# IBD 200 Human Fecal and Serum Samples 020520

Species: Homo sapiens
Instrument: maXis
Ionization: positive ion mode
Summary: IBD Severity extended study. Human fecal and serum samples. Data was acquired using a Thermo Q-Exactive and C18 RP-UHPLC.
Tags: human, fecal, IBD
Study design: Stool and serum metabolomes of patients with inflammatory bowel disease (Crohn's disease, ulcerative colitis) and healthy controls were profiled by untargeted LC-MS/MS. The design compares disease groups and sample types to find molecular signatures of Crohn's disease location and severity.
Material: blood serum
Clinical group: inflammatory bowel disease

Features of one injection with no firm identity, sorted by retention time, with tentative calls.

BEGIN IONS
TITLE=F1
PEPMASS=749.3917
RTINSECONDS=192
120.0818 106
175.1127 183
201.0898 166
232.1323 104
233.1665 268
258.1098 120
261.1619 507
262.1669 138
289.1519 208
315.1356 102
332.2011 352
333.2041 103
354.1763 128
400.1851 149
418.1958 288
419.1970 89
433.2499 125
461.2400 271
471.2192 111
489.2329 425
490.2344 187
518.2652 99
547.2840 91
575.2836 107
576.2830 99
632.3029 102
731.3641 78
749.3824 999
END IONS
Ion C34H53N8O11+, likely [M+H]+ of C34H52N8O11; structure open.
Peak assignments: 749.3824 C34H53N8O11+ (precursor); 731.3641 C34H51N8O10+ (H2O lost); 233.1665 C14H21N2O+; 175.1127 C12H15O+; 120.0818 C8H10N+

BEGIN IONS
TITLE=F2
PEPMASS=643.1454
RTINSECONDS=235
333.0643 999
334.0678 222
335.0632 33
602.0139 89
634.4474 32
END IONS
Best ion formula, uncertain: C24H28N8NaO8S2+.

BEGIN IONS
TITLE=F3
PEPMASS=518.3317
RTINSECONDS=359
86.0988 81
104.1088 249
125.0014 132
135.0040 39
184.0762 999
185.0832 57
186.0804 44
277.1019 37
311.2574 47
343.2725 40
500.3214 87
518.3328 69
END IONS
Ion C26H49NO7P+, likely [M+H]+ of C26H48NO7P; structure open. Likely class: Glycerophospholipids.
Peak assignments: 311.2574 C19H35O3+; 184.0762 C12H10NO+; 125.0014 C2H6O4P+; 104.1088 C5H14NO+

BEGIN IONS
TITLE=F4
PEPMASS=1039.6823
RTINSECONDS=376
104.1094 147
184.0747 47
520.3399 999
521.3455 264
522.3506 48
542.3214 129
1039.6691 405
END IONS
Best ion formula, uncertain: C52H101N2O14P2+. A better scan would help confirm this. Much of the strong signal is not assigned to this ion.

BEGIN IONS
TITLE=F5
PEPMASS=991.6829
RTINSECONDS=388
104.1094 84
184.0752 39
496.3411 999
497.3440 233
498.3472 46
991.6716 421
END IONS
Best ion formula, uncertain: C48H101N2O14P2+.

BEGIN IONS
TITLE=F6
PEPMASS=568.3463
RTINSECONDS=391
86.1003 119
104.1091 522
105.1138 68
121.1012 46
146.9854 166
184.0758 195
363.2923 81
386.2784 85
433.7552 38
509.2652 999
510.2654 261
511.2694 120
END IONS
Ion C28H52NNaO7P+, likely [M+Na]+ of C28H52NO7P; structure open. Likely class: Glycerophospholipids.
Peak assignments: 509.2652 C25H43NaO7P+ (C3H9N lost); 184.0758 C12H10NO+; 146.9854 C4H4O4P+; 121.1012 C9H13+

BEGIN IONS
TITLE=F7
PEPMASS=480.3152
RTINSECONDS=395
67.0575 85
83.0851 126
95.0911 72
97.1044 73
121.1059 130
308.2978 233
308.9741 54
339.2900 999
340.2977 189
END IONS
A weak lead: LPE 18:1, C23H46NO7P, [M+H]+.
Peak assignments: 339.2900 C21H39O3+; 308.2978 C20H38NO+; 83.0851 C6H11+

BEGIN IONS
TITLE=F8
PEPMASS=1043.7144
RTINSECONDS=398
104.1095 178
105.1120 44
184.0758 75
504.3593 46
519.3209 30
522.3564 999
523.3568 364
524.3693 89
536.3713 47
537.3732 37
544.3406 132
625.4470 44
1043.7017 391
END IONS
Ion formula C52H105N2O14P2+; adduct and structure open. Much of the strong signal is not assigned to this ion.

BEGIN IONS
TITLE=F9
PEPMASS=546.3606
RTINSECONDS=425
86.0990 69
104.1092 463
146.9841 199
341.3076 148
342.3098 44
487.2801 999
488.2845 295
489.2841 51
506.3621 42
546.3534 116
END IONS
Best ion formula, uncertain: C28H53NO7P+. A better scan would help confirm this.
Peak assignments: 546.3534 C28H53NO7P+ (precursor); 487.2801 C25H44O7P+ (C3H9N lost); 146.9841 C4H4O4P+

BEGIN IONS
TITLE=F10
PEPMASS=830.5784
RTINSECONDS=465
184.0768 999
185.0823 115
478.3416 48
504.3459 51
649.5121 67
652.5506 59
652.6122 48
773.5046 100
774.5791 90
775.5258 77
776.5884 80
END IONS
Best ion formula, uncertain: C48H81NO8P+. A better scan would help confirm this.
Peak assignments: 775.5258 C45H76O8P+ (C3H5N lost); 773.5046 C45H74O8P+ (C3H7N lost); 184.0768 C12H10NO+

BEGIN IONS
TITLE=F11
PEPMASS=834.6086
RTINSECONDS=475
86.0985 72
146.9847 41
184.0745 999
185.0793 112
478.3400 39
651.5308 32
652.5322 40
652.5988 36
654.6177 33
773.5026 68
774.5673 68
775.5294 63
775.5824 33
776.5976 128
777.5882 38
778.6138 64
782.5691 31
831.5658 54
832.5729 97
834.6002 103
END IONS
Probably PC 40:6, C48H84NO8P, as [M+H]+.
Peak assignments: 834.6002 C48H85NO8P+ (precursor); 775.5294 C45H76O8P+ (C3H9N lost); 146.9847 C4H4O4P+

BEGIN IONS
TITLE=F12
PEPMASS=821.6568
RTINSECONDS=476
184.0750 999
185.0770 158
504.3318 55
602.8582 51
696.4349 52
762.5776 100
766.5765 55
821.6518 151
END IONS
Ion C48H90N2O6P+, likely [M+H]+ of C48H89N2O6P; structure open. Likely class: Sphingolipids.
Peak assignments: 821.6518 C48H90N2O6P+ (precursor); 762.5776 C45H81NO6P+ (C3H9N lost)

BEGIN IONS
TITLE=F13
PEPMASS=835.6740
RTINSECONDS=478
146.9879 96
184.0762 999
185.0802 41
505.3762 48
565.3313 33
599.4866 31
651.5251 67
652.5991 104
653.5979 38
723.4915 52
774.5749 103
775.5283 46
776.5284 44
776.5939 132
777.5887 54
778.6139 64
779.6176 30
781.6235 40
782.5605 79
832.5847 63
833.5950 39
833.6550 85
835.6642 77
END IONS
A weak lead: SM 44:5;O2, C49H91N2O6P, [M+H]+. A better scan would help confirm this.
Peak assignments: 835.6642 C49H92N2O6P+ (precursor); 778.6139 C46H85NO6P+ (C3H7N lost); 777.5887 C45H82N2O6P+ (C4H10 lost); 776.5939 C46H83NO6P+ (C3H9N lost); 184.0762 C12H10NO+

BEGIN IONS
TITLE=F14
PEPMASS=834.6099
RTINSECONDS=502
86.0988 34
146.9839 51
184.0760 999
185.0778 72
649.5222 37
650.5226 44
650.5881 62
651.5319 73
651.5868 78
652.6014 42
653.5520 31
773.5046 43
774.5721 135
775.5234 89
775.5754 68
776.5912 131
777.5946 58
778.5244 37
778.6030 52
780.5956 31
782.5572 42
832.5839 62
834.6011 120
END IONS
A weak lead: PC 40:6, C48H84NO8P, [M+H]+. A better scan would help confirm this.
Peak assignments: 834.6011 C48H85NO8P+ (precursor); 778.6030 C46H85NO6P+ (C2O2 lost); 776.5912 C46H83NO6P+ (C2H2O2 lost); 775.5234 C45H76O8P+ (C3H9N lost); 774.5721 C46H81NO6P+ (C2H4O2 lost); 184.0760 C12H10NO+; 146.9839 C4H4O4P+

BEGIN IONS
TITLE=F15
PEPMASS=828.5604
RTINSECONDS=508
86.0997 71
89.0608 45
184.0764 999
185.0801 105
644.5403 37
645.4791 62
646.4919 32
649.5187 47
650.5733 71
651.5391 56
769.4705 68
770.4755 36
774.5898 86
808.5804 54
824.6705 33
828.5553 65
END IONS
Ion C48H79NO8P+, likely [M+H]+ of C48H78NO8P; structure open. Likely class: Glycerophospholipids.
Peak assignments: 828.5553 C48H79NO8P+ (precursor); 184.0764 C12H10NO+

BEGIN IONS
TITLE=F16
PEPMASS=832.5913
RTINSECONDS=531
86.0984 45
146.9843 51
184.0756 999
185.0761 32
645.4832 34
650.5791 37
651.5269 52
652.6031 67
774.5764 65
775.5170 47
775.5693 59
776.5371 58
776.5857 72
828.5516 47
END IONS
Ion C48H83NO8P+, likely [M+H]+ of C48H82NO8P; structure open. Likely class: Glycerophospholipids.
Peak assignments: 776.5857 C46H83NO6P+ (C2O2 lost); 775.5693 C46H80O7P+ (C2H3NO lost); 774.5764 C46H81NO6P+ (C2H2O2 lost); 652.6031 C44H78NO2+; 184.0756 C12H10NO+; 146.9843 C4H4O4P+

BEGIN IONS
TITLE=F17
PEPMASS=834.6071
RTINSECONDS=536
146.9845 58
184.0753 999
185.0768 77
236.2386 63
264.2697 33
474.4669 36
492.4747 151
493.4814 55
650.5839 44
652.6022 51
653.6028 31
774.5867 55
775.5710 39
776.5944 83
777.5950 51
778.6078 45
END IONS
Ion C48H85NO8P+, likely [M+H]+ of C48H84NO8P; structure open. Likely class: Glycerophospholipids.
Peak assignments: 778.6078 C46H85NO6P+ (C2O2 lost); 652.6022 C44H78NO2+; 493.4814 C36H61+; 236.2386 C16H30N+; 146.9845 C4H4O4P+

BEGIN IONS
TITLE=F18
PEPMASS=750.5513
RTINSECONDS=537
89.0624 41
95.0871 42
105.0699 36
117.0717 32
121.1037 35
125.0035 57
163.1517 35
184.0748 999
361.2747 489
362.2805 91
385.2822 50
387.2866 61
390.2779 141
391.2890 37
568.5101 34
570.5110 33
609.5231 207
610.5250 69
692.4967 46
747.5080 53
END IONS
Best ion formula, uncertain: C43H77NO7P+. A better scan would help confirm this.
Peak assignments: 692.4967 C40H71NO6P+ (C3H6O lost); 609.5231 C41H69O3+; 387.2866 C25H39O3+; 361.2747 C23H37O3+; 95.0871 C7H11+

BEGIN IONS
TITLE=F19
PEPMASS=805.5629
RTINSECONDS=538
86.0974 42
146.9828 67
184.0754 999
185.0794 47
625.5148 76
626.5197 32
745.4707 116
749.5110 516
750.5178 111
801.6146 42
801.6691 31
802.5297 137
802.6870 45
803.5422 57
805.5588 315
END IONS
Ion formula C42H82N2O10P+; adduct and structure open. Likely class: Glycerophospholipids.
Peak assignments: 749.5110 C38H74N2O10P+ (C4H8 lost); 146.9828 C4H4O4P+; 86.0974 C5H12N+
